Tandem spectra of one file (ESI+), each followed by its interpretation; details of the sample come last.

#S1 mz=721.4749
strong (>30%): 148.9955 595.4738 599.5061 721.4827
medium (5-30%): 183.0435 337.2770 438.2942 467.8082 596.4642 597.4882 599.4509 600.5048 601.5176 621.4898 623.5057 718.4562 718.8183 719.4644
Ion formula probably C39H71NaO8P+. This scan alone may not settle the call. RT 12.7 min.

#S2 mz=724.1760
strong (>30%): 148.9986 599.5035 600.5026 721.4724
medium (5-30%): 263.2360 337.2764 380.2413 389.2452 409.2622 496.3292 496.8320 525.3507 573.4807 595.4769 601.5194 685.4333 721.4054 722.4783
Formula: undetermined. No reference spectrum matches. RT 12.8 min.

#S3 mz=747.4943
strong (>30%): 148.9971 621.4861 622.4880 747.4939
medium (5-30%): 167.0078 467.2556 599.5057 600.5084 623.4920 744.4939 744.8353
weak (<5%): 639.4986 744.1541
[M+Na]+ of C41H73O8P; a weak lead is CCCCCC=CCC=CCCCCCCCC(=O)OCC(COP(=O)(O)OCC)OC(=O)CCCCCCCC=CCC=CCCCCC or something close to it. Class: Glycerophospholipids. RT 12.8 min.
Peaks: 167.0078 = C2H9NaO5P+ | 148.9971 = C2H7NaO4P+
Ranked candidates for C41H73O8P [M+Na]+: CCCCCC=CCC=CCCCCCCCC(=O)OCC(COP(=O)(O)OCC)OC(=O)CCCCCCCC=CCC=CCCCCC: 52% | CCCC=CCC=CCCCCCCCC(=O)OCC(COP(=O)(O)OCC)OC(=O)CCCCCCCCCC=CCC=CCCCCC: 7% | CCCCC=CCC=CCCCCCCCC(=O)OCC(COP(=O)(O)OCC)OC(=O)CCCCCCCC=CCC=CCCCCCC: 3% | not listed: 38%

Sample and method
Source given for the study: food metagenome
Instrument: maXis
Preparation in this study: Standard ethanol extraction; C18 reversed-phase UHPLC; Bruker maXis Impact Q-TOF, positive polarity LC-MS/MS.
Extract: ethanol
Material: corn
Treatment: raw
Method: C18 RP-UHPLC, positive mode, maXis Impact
Study: GFOP - Food - Plate12 fruit vegetable
Accession: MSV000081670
